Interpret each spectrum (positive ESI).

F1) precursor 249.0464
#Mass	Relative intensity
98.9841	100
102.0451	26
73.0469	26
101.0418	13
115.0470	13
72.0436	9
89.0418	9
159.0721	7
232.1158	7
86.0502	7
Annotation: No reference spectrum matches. No confident formula. Retention 4.2 min. Energy setting: 40.

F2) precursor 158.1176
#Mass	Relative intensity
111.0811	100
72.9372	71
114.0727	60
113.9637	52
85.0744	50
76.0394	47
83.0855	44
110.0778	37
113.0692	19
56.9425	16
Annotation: The ion is C8H16NO2+. Some main peaks are unassigned, so the spectrum may be mixed. The spectrum may be mixed. Retention 4.2 min. Energy setting: 40.

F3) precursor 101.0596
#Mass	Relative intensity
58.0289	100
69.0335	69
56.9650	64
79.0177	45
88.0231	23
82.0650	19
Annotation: The ion is C5H9O2+. A better scan would help confirm this. The spectrum may be mixed. Retention 4.2 min. Energy setting: 40.

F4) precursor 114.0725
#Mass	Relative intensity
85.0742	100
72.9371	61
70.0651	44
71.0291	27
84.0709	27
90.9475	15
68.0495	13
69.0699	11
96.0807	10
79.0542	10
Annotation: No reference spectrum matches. No confident formula. The spectrum may be mixed. Retention 4.2 min. Energy setting: 40.

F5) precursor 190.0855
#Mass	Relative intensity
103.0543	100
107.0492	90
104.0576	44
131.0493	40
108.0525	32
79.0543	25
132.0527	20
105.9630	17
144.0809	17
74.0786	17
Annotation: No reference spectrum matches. No confident formula. Mass differences fit CH2O2 to 144.0809. Small ions: 144.0809 C10H10N+, 107.0492 C7H7O+, 103.0543 C8H7+, 79.0543 C6H7+. Retention 4.2 min. Energy setting: 40.

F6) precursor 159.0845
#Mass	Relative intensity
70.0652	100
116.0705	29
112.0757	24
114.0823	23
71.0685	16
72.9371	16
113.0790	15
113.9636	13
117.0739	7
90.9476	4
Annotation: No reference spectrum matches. No confident formula. The spectrum may be mixed. Retention 4.3 min. Energy setting: 40.

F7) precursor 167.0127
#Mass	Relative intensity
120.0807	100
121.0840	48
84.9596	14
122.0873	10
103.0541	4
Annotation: Likely calcium adduct ion: CaC5H7N2O2+. A better scan would help confirm this. Confidence 0.84. The spectrum may be mixed. Retention 4.2 min. Energy setting: 40.

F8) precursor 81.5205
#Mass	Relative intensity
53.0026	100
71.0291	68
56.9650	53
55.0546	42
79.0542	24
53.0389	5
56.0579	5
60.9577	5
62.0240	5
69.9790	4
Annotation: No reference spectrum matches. No confident formula. Retention 4.2 min. Energy setting: 40.

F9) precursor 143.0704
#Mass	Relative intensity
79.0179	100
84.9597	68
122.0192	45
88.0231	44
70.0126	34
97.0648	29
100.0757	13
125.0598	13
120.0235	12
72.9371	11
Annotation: Best ion formula, uncertain: C7H11O3+. Some main peaks are unassigned, so the spectrum may be mixed. Retention 4.2 min. Energy setting: 40.

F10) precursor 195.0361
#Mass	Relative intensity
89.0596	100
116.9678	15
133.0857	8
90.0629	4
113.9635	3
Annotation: Reads as inorganic or metal-containing ion. A better scan would help confirm this. Confidence 0.78. The spectrum may be mixed. Retention 4.2 min. Energy setting: 40.

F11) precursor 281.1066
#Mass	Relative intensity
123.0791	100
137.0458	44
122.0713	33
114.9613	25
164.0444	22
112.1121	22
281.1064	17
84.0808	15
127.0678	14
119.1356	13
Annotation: [M+H]+ of C12H16N4O2S; best candidate, uncertain: Cc1ncc(Cn2c(C)c(CCO)sc2=O)c(N)n1. Confidence 0.68. Retention 4.2 min. Energy setting: 40.
Ranked candidates for C12H16N4O2S [M+H]+: Cc1ncc(Cn2c(C)c(CCO)sc2=O)c(N)n1 (0.68); something else (0.32)
Peak formulas, by exact mass: m/z 281.1064 C12H17N4O2S+ precursor; m/z 137.0458 C5H5N4O+; m/z 123.0791 C6H9N3+•; m/z 122.0713 C6H8N3+; m/z 112.1121 C7H14N+; m/z 84.0808 C5H10N+

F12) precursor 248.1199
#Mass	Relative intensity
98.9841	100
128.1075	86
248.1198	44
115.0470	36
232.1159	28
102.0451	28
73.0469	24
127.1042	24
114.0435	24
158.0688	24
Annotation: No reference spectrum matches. No confident formula. Retention 4.3 min. Energy setting: 40.

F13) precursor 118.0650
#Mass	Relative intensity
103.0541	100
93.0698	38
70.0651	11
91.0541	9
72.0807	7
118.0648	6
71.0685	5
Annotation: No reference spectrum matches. No confident formula. Small ions: 103.0541 C8H7+, 91.0541 C7H7+. The spectrum may be mixed. Retention 4.2 min. Energy setting: 40.

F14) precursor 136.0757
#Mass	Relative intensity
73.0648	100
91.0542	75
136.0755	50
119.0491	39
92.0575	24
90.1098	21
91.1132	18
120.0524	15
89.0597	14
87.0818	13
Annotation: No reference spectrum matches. No confident formula. Mass differences fit NH3 to 119.0491, CH3NO to 91.0542. Small ions: 91.0542 C7H7+. Commonly read as 91.0542 (benzyl or tropylium), though other structures fit. Retention 4.3 min. Energy setting: 40.

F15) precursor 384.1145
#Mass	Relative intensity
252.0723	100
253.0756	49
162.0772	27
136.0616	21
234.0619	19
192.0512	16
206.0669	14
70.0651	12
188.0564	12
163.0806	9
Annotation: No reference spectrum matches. No confident formula. Mass differences fit C5H8O4 to 252.0723. Small ions: 162.0772 C7H8N5+, 136.0616 C5H6N5+, 70.0651 C4H8N+. Commonly read as 136.0616 (protonated adenine), though other structures fit. Retention 4.2 min. Energy setting: 40.

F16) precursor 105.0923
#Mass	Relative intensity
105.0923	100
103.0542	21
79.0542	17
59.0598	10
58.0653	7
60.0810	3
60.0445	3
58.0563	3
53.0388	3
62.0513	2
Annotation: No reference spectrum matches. No confident formula. Retention 4.2 min. Energy setting: 40.

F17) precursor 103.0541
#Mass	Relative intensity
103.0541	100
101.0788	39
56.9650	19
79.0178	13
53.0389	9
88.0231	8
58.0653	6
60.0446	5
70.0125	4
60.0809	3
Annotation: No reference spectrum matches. No confident formula. Small ions: 53.0389 C4H5+. Retention 4.2 min. Energy setting: 40.

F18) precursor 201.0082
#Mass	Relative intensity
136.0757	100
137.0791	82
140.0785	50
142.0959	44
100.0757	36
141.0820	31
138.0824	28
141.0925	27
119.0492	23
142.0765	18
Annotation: Reads as inorganic or metal-containing ion. A better scan would help confirm this. Confidence 0.78. The spectrum may be mixed. Retention 4.3 min. Energy setting: 40.

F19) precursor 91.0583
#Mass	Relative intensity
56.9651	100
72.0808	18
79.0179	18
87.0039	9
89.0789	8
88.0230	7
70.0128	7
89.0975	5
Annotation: Best ion formula, uncertain: C3H8NO2+. What was isolated is the M+1 isotope of that ion. The spectrum may be mixed. Retention 4.2 min. Energy setting: 40.

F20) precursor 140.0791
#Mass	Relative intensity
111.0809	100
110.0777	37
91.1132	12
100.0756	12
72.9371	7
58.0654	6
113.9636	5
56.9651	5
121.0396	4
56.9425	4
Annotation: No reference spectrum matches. No confident formula. Small ions: 58.0654 C3H8N+. Retention 4.2 min. Energy setting: 40.

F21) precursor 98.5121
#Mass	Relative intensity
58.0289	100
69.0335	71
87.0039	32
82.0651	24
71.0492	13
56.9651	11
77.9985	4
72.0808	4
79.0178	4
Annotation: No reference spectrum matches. No confident formula. Retention 4.3 min. Energy setting: 40.

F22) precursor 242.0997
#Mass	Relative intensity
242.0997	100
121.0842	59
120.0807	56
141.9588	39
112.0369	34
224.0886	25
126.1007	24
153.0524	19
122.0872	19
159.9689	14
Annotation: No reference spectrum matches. No confident formula. Mass differences fit H2O to 224.0886. Retention 4.3 min. Energy setting: 40.

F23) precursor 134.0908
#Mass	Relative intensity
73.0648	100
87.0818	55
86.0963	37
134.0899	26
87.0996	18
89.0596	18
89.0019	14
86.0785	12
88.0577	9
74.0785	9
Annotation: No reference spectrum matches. No confident formula. Small ions: 89.0596 C4H9O2+. Commonly read as 89.0596 (polyethylene glycol unit), though other structures fit. Retention 4.2 min. Energy setting: 40.

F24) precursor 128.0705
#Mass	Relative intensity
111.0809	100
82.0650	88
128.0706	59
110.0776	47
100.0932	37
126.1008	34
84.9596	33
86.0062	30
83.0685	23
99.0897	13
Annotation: The ion is C6H10NO2+. A better scan would help confirm this. The spectrum may be mixed. Retention 4.2 min. Energy setting: 40.

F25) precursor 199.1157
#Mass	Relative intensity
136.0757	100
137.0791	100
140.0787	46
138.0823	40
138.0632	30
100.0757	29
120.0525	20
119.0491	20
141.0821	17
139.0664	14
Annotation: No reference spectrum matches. No confident formula. Small ions: 100.0757 C5H10NO+. Retention 4.3 min. Energy setting: 40.

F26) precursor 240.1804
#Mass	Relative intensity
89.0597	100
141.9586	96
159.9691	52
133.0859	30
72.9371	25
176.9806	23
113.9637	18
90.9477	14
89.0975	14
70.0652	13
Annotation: Best ion formula, uncertain: C10H26NO5+. This spectrum alone may not be enough to confirm it. Some main peaks are unassigned, so the spectrum may be mixed. Retention 4.2 min. Energy setting: 40.

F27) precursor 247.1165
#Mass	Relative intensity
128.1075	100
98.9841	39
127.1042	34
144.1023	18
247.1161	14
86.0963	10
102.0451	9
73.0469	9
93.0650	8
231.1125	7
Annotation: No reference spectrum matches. No confident formula. Small ions: 144.1023 C7H14NO2+, 128.1075 C7H14NO+, 86.0963 C5H12N+. Retention 4.3 min. Energy setting: 40.

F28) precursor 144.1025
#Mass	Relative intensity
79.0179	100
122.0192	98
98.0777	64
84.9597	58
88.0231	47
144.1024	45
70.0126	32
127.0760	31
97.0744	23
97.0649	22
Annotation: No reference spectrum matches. No confident formula. Mass differences fit NH3 to 127.0760. Small ions: 97.0649 C6H9O+. Retention 4.3 min. Energy setting: 40.

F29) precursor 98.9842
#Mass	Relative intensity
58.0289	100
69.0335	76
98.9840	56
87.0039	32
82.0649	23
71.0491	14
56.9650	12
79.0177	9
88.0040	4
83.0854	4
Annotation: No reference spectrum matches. No confident formula. The spectrum may be mixed. Retention 4.2 min. Energy setting: 40.

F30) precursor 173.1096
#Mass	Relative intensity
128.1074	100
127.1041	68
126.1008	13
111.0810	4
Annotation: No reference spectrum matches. No confident formula. Mass differences fit CH2O2 to 127.1041. Retention 4.2 min. Energy setting: 40.

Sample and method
Source: Caenorhabditis elegans
Extract: Unfractionated
Method: positive mode
Treatment: heat shock
Data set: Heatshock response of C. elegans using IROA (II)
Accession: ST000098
